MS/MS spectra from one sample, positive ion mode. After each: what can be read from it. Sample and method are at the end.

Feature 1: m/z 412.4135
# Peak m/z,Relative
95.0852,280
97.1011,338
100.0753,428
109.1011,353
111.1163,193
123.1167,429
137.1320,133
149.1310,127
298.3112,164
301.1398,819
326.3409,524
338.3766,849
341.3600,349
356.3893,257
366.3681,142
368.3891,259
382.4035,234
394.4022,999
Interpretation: Tentative composition C26H54NO2+. This scan alone may not settle the call. It comes off at 47.6 min.

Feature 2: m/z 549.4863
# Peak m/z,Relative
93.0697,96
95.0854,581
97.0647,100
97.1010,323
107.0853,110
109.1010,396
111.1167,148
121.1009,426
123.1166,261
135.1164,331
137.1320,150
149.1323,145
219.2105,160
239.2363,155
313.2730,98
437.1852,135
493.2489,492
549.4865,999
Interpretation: C35H65O4+; most likely C35H66O5 as [M+H-H2O]+. No structure assigned. Likely class: Glycerolipids. It comes off at 47.6 min.

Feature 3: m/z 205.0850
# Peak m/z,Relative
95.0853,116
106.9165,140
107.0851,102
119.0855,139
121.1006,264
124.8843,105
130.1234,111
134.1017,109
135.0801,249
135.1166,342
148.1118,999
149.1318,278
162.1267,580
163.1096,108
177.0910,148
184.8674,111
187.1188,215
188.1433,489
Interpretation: Tentative composition C12H13O3+. The call may need more than this one scan. It comes off at 47.7 min.

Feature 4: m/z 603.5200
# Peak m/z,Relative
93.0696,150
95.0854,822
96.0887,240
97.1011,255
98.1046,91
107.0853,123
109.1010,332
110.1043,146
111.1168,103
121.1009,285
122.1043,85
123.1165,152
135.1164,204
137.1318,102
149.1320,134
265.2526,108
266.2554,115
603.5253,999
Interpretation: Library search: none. No confident formula. By mass alone: 135.1164 C10H15+, 121.1009 C9H13+, 109.1010 C8H13+, 97.1011 C7H13+, 95.0854 C7H11+. It comes off at 48.0 min.

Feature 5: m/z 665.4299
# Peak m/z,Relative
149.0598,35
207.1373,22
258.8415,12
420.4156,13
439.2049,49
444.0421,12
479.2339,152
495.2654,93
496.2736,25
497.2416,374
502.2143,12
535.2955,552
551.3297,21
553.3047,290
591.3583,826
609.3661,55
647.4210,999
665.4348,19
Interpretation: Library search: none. Candidate ion formulas, none certain: C43H57N2O4+ 0.32. Losses from the precursor: H2O to 647.4210. It comes off at 48.3 min.

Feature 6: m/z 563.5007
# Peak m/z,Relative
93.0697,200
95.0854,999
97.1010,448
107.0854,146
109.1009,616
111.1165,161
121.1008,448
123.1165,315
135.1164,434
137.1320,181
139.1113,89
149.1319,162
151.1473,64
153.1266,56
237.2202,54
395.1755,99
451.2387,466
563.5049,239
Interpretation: Tentative composition C36H67O4+. It comes off at 48.3 min.

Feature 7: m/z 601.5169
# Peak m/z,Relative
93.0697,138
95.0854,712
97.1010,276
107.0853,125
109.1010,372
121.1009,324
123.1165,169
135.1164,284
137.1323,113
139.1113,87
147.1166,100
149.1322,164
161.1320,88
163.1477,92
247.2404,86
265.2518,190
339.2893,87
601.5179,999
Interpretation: Fragments: 121.1009 C9H13+, 109.1010 C8H13+, 95.0854 C7H11+. C39H69O4+; most likely C39H70O5 as [M+H-H2O]+. No structure assigned. It comes off at 48.4 min.

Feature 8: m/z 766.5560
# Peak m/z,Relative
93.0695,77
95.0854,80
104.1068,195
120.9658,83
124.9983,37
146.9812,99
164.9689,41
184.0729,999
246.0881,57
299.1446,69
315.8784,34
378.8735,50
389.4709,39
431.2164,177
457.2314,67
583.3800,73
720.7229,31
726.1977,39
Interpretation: Tentative composition C40H81NO10P+. This scan alone may not settle the call. It comes off at 48.5 min.

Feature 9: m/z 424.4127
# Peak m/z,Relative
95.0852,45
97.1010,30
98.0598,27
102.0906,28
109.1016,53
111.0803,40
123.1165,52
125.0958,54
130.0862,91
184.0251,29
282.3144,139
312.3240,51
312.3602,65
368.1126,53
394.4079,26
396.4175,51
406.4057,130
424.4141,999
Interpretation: Tentative composition C27H54NO2+. This scan alone may not settle the call. It comes off at 48.5 min.

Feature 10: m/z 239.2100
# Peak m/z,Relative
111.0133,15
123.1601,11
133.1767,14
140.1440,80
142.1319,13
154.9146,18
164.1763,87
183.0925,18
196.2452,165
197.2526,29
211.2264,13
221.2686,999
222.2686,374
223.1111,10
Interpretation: The ion is C14H27N2O+. This scan alone may not settle the call. Much of the strong signal is not assigned to this ion. It comes off at 48.5 min.

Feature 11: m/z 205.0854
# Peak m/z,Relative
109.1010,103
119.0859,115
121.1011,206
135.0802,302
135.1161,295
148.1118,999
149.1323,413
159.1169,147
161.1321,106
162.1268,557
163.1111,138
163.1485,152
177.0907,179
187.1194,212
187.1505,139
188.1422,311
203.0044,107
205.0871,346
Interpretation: The ion is C12H13O3+. This scan alone may not settle the call. It comes off at 48.8 min.

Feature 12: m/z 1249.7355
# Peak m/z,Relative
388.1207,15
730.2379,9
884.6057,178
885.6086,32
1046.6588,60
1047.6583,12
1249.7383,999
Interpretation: Tentatively CCCCCCCCCCCCCC=CC(O)C(COC1OC(CO)C(OC2OC(CO)C(OC3OC(CO)C(O)C(O)C3NC(C)=O)C(OC3OC(CO)C(O)C(O)C3O)C2O)C(O)C1O)NC(=O)CCCCCCCCCCCCCCC or a related isomer (C60H110N2O23, [M+Na]+). Likely class: Sphingolipids. It comes off at 48.8 min.

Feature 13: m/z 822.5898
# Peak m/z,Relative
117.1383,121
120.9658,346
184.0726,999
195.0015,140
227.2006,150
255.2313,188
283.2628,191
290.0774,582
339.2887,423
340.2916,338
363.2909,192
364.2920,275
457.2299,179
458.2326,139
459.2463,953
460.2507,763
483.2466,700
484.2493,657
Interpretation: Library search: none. No confident formula. By mass alone: 117.1383 C6H17N2+. It comes off at 49.0 min.

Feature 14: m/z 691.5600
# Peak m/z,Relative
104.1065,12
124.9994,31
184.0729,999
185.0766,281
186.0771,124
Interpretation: Tentative composition C38H78N2O6P+. What was isolated is the M+2 isotope of that ion. It comes off at 49.2 min.

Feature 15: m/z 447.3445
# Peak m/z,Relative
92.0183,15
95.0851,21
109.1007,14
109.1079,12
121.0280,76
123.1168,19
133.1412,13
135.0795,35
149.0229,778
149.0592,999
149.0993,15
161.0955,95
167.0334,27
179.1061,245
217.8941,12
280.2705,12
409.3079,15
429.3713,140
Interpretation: Peaks explained: 179.1061 C11H15O2+, 161.0955 C11H13O+, 149.0592 C9H9O2+, 149.0229 C8H5O3+. Tentative composition C28H47O4+. It comes off at 49.3 min.

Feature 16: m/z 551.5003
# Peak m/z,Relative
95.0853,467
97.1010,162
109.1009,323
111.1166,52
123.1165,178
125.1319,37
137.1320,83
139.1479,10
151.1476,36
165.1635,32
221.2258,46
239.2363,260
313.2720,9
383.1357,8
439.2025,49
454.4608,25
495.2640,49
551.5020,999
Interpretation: The ion is C35H67O4+. It comes off at 49.4 min.

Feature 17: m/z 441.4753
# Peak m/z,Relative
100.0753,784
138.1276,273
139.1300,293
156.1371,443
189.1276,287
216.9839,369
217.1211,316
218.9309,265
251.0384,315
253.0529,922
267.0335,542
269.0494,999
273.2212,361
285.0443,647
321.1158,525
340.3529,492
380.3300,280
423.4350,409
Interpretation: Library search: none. No confident formula. By mass alone: 138.1276 C9H16N+, 100.0753 C5H10NO+. It comes off at 49.5 min.

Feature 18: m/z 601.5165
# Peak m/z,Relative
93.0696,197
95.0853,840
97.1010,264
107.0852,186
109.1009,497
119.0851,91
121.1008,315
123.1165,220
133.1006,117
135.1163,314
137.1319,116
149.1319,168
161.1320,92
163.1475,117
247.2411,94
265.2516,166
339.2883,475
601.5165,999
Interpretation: Fragment formulas: 339.2883 C21H39O3+, 109.1009 C8H13+, 95.0853 C7H11+. C39H69O4+; most likely C39H70O5 as [M+H-H2O]+. No structure assigned. It comes off at 49.5 min.

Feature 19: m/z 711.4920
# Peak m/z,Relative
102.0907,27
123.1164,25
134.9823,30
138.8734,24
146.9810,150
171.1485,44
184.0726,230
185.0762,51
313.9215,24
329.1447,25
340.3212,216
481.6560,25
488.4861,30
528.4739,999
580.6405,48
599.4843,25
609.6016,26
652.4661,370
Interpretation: Tentative composition C40H72O8P+. This ion alone may not settle the call. It comes off at 49.5 min.

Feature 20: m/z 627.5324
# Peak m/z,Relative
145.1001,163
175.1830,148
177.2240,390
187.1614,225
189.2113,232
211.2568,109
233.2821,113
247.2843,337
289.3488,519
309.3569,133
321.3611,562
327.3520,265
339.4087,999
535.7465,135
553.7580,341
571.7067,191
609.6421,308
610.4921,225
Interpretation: Tentative composition C41H71O4+. Much of the strong signal is not assigned to this ion. It comes off at 49.5 min.

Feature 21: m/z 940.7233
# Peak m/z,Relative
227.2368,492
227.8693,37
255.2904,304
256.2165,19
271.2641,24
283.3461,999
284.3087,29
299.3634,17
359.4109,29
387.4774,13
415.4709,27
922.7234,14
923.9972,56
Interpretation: The ion is C50H102NO14+. This scan alone may not settle the call. Much of the strong signal is not assigned to this ion. It comes off at 49.6 min.

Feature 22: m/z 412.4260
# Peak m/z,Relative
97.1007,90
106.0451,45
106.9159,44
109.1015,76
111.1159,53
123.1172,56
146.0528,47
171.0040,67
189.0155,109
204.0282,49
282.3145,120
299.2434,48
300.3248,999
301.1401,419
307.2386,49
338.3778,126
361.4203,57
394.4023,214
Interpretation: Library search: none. No confident formula. By mass alone: 123.1172 C9H15+, 111.1159 C8H15+, 109.1015 C8H13+, 97.1007 C7H13+. It comes off at 49.7 min.

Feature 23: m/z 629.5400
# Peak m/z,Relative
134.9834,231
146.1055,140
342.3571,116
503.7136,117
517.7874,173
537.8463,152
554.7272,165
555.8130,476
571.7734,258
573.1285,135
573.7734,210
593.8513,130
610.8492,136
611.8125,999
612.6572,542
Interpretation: Likely inorganic or metal-containing ion. It comes off at 49.7 min.

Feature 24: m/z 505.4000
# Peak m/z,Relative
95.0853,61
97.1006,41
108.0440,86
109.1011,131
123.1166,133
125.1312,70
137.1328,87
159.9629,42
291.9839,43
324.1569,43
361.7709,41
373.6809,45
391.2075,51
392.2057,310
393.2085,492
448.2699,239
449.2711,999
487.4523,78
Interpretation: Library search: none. No confident formula. By mass alone: 137.1328 C10H17+, 123.1166 C9H15+, 109.1011 C8H13+, 108.0440 C6H6NO+, 95.0853 C7H11+. It comes off at 49.9 min.

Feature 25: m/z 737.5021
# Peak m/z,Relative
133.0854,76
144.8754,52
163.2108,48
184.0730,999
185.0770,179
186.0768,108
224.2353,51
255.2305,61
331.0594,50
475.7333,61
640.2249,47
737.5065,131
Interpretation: Tentative composition C37H74N2O10P+. This scan alone may not settle the call. It comes off at 50.0 min.

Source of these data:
Sample origin: Homo sapiens
MS platform: LTQ Orbitrap Velos
Material: primary human airway epithelial cells
Method: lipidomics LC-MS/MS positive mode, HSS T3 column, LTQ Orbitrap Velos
Time: 36 h
Treatment: icMERS-CoV infection
Study: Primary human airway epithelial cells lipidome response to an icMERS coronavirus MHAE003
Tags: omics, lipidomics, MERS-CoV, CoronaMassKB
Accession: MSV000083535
